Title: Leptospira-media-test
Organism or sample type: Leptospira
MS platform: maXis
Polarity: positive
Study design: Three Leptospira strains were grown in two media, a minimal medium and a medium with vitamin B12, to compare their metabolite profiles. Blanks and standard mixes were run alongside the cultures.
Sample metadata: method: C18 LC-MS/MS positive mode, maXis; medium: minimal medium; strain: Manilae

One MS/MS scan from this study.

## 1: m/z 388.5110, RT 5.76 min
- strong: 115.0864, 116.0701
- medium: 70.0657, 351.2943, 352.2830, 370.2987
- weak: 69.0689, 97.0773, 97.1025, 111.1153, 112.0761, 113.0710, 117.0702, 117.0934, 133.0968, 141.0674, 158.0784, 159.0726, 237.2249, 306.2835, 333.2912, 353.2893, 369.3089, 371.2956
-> Fragments with one fitting formula: 133.0968 C5H13N2O2+, 116.0701 C5H10NO2+, 115.0864 C5H11N2O+, 113.0710 C5H9N2O+, 70.0657 C4H8N+. No formula scored well. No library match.
